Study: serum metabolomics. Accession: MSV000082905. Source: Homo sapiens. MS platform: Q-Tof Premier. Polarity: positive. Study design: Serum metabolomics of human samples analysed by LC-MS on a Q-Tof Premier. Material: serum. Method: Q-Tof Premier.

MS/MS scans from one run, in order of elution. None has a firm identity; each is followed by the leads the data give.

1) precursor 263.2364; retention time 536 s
strong (>30%): 263.2390 [precursor] 245.2279 [C18H29+ (loss of H2O)] 195.0838 175.1451 133.1024 [C10H13+ (loss of C8H18O)] 119.0872 [C9H11+ (loss of C9H20O)] 109.1010 [C8H13+ (loss of C10H18O)] 107.0879 95.0868 [C7H11+ (loss of C11H20O)] 93.0709 [C7H9+ (loss of C11H22O)] 91.0552 [C7H7+ (loss of C11H24O)] 81.0724 79.0567 67.0571
Interpretation: The ion is C18H31O+. Likely class: Fatty Acyls.

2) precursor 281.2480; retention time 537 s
strong (>30%): 263.2367 [C18H31O+ (loss of H2O)] 245.2274 [C18H29+ (loss of 2 H2O)] 147.1168 [C11H15+ (loss of C7H18O2)] 133.1018 [C10H13+ (loss of C8H20O2)] 119.0864 [C9H11+ (loss of C9H22O2)] 109.1020 [C8H13+ (loss of C10H20O2)] 97.1028 [C7H13+ (loss of C11H20O2)] 95.0871 [C7H11+ (loss of C11H22O2)] 91.0555 [C7H7+ (loss of C11H26O2)] 83.0871 [C6H11+ (loss of C12H22O2)] 81.0714 [C6H9+] 69.0726 67.0569 55.0576
Interpretation: The ion is C18H33O2+. Likely class: Fatty Acyls.

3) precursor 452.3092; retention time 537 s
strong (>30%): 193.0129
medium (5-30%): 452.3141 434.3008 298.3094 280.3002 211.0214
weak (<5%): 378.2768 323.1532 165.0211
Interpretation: Tentative composition C22H47NO6P+. A better scan would help confirm this.

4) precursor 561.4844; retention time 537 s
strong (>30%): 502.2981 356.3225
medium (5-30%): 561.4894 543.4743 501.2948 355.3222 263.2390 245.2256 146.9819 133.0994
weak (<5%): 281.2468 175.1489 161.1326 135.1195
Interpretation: Tentative composition C36H65O4+.

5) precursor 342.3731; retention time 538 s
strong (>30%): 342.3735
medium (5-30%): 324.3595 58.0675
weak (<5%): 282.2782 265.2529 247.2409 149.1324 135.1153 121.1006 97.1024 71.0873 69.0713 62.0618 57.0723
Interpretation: Small ions: 97.1024 C7H13+, 69.0713 C5H9+.

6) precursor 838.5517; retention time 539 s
strong (>30%): 838.5579 [precursor] 820.5502 [C46H79NO9P+ (loss of H2O)] 802.5395 [C46H77NO8P+ (loss of 2 H2O)] 184.0736 [C5H15NO4P+]
weak (<5%): 821.5458 803.5256
Interpretation: Tentatively the lipid PC 38:6;O2 (C46H80NO10P, [M+H]+).

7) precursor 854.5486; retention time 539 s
strong (>30%): 854.5526 [precursor] 836.5433 [C46H79NO10P+ (loss of H2O)] 184.0734 [C5H15NO4P+]
medium (5-30%): 818.5308 [C46H77NO9P+ (loss of 2 H2O)]
weak (<5%): 837.5433 802.5402 671.4807
Interpretation: Tentative composition C46H81NO11P+.

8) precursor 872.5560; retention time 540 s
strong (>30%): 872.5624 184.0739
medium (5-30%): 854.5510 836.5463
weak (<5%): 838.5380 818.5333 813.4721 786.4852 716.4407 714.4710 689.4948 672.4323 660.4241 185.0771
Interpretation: Losses from the precursor: H2O to 854.5510, 2 H2O to 836.5463.

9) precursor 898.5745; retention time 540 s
strong (>30%): 898.5814 [precursor] 880.5719 [C48H83NO11P+ (loss of H2O)] 184.0742 [C5H15NO4P+]
medium (5-30%): 862.5577 [C48H81NO10P+ (loss of 2 H2O)] 844.5518 [C48H79NO9P+ (loss of 3 H2O)]
weak (<5%): 881.5735 846.5599 660.4183
Interpretation: Tentative composition C48H85NO12P+.

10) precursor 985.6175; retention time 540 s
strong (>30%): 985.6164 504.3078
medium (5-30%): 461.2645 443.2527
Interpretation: Tentative composition C46H96N2NaO14P2+.

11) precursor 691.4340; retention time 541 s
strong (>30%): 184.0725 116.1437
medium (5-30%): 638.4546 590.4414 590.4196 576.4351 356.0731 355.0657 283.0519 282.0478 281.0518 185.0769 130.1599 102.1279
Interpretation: Small ions: 130.1599 C8H20N+, 116.1437 C7H18N+, 102.1279 C6H16N+.

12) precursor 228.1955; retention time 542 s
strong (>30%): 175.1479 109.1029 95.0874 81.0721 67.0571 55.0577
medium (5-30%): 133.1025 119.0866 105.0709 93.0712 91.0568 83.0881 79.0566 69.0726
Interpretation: Tentative composition C13H26NO2+. This spectrum alone may not be enough to confirm it. Some main peaks are unassigned, so the spectrum may be mixed.

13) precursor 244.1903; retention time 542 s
strong (>30%): 181.1593 [C12H21O+ (loss of CH5NO2)] 163.1483 [C12H19+ (loss of CH7NO3)] 121.1019 [C9H13+ (loss of C4H13NO3)] 97.1022 [C7H13+ (loss of C6H13NO3)] 95.0864 [C7H11+ (loss of C6H15NO3)] 83.0871 [C6H11+ (loss of C7H15NO3)] 81.0715 [C6H9+ (loss of C7H17NO3)] 79.0564 69.0725 55.0579
medium (5-30%): 227.1666 [C13H23O3+ (loss of NH3)] 107.0863 [C8H11+ (loss of C5H15NO3)] 93.0718 67.0562
Interpretation: The ion is C13H26NO3+.

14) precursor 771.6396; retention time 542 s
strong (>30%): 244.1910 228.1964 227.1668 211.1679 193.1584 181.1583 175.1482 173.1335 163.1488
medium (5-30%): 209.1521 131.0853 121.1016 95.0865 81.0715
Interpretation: Small ions: 173.1335 C13H17+, 163.1488 C12H19+, 121.1016 C9H13+, 95.0865 C7H11+, 81.0715 C6H9+.

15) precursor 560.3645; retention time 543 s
strong (>30%): 560.3680 [precursor] 501.2947 [C24H47NaO7P+ (loss of C3H9N)]
medium (5-30%): 355.3213 [C22H43O3+] 146.9820 [C2H5NaO4P+] 104.1083 [C5H14NO+]
Interpretation: Ion C27H56NNaO7P+, likely [M+Na]+ of C27H56NO7P; structure open. Likely class: Glycerophospholipids.

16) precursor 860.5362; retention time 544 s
strong (>30%): 860.5427 [precursor] 801.4695 [C43H71NaO10P+ (loss of C3H9N)] 677.4749
weak (<5%): 678.4753 184.0740
Interpretation: Likely the lipid PC 38:6;O2 (C46H80NO10P, [M+Na]+).

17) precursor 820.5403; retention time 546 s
strong (>30%): 820.5455 [precursor] 802.5363 [C46H77NO8P+ (loss of H2O)] 184.0744 [C5H15NO4P+]
weak (<5%): 712.4498
Interpretation: Tentatively the lipid PC 38:7;O (C46H78NO9P, [M+H]+). A better scan would help confirm this.

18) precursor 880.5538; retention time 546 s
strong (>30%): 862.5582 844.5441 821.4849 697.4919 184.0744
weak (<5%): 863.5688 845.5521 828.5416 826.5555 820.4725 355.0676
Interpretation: Losses from the precursor: 2 H2O to 844.5441, C3H9N to 821.4849.

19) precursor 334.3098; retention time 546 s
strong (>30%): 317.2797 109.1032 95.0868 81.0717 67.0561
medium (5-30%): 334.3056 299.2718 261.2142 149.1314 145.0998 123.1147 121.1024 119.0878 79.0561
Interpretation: Small ions: 121.1024 C9H13+, 95.0868 C7H11+.

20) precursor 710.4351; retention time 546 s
strong (>30%): 710.4371 [precursor] 651.3636 [C33H57NaO9P+ (loss of C3H9N)] 527.3713
Interpretation: Tentatively the lipid PC 28:3;O (C36H66NO9P, [M+Na]+).

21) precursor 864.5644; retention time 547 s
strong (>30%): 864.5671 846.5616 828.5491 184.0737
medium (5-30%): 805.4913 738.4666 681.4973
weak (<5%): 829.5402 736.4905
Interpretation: Losses from the precursor: H2O to 846.5616, 2 H2O to 828.5491.

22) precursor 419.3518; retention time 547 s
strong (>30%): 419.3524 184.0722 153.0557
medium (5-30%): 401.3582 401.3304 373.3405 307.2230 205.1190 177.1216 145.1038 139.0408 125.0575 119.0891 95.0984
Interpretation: Unassigned.

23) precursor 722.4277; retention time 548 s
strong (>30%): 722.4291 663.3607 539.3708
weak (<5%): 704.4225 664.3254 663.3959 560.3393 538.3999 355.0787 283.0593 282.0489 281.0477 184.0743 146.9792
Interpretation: Losses from the precursor: C3H9N to 663.3607. Ranked ion formulas (unconfirmed): C35H64NO14+ 0.08.

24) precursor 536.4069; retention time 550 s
strong (>30%): 536.4064 [precursor]
medium (5-30%): 281.0481 184.0729 [C5H15NO4P+] 104.1077 [C5H14NO+]
weak (<5%): 534.7175 503.1032 415.0368 341.0176 326.9678 265.0178 166.0654 147.0658 125.0012 [C2H6O4P+] 86.0979 [C5H12N+]
Interpretation: Ion C28H59NO6P+, likely [M+H]+ of C28H58NO6P; structure open. Likely class: Glycerophospholipids.

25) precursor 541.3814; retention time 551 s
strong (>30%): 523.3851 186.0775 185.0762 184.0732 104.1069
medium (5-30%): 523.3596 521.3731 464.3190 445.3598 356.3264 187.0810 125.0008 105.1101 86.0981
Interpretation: Small ions: 104.1069 C5H14NO+, 86.0981 C5H12N+.

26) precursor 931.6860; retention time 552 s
strong (>30%): 466.3295
medium (5-30%): 448.3194 312.3266 [C20H42NO+] 294.3161 [C20H40N+]
weak (<5%): 466.7487
Interpretation: Tentatively the lipid PC 46:8 (C54H92NO8P, [M+NH4]+).

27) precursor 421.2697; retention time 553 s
strong (>30%): 155.0098 [C3H8O5P+]
medium (5-30%): 421.2669 267.2687 [C18H35O+ (loss of C3H7O5P)] 109.1017 [C8H13+] 98.9849 [H4O4P+] 95.0857 [C7H11+] 85.1025 [C6H13+] 71.0881 57.0727
weak (<5%): 137.1310 123.1151 97.1017 81.0711 [C6H9+] 67.0571
Interpretation: Tentative composition C21H42O6P+.
Candidates for C21H41O6P [M+H]+, with the chance of each: CPA(18:0/0:0), CCCCCCCCCCCCCCCCCC(=O)OCC1COP(=O)(O)O1: 0.41; other: 0.59

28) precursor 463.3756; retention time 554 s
strong (>30%): 463.3738 445.3688 [C29H49O3+ (loss of H2O)] 177.0899
medium (5-30%): 427.3589 [C29H47O2+ (loss of 2 H2O)] 417.3713 [C28H49O2+ (loss of CH2O2)] 403.3553 399.3586 193.0865 [C11H13O3+] 179.1074 [C11H15O2+] 179.0712 [C10H11O3+] 171.1360 151.0788 139.0779
weak (<5%): 167.0697 [C9H11O3+]
Interpretation: Ion C29H51O4+, likely [M+H]+ of C29H50O4; structure open.
Candidates for C29H50O4 [M+H]+, with the chance of each: CC1=C(C)C(=O)C2(CCC(C)(O)CCCC(C)CCCC(C)CCCC(C)C)OC2(C)C1=O: 0.12; Alpha-Tocospiro A, CC(=O)C1(O)C(C)=C(C)C(=O)C12CCC(C)(CCCC(C)CCCC(C)CCCC(C)C)O2: 0.11; CC1=C(CCC(C)(O)CCCC(C)CCCC(C)CCCC(C)C)C(=O)C2(C)OC2(C)C1=O: 0.11; CC(=O)C12OC(C)(CCCC(C)CCCC(C)CCCC(C)C)CCC1(O)C(=O)C(C)=C2C: 0.05; CC1=C2CCC(C)(CCCC(C)CCCC(C)CCCC(C)C)OC23OC3(C)C(C)(O)C1=O: 0.03; other: 0.58

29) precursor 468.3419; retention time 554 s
strong (>30%): 468.3448 [precursor] 450.3339 [C23H49NO5P+ (loss of H2O)] 425.3043 [C21H46O6P+ (loss of C2H5N)]
medium (5-30%): 407.2910 [C21H44O5P+ (loss of C2H7NO)] 327.3246 [C21H43O2+ (loss of C2H8NO4P)] 296.3213 173.0202 155.0100 [C3H8O5P+] 98.9854 [H4O4P+] 75.0462 62.0624
weak (<5%): 142.0269 [C2H9NO4P+] 85.1032 71.0876
Interpretation: Likely the lipid LPE O-18:0 (C23H50NO6P, [M+H]+).
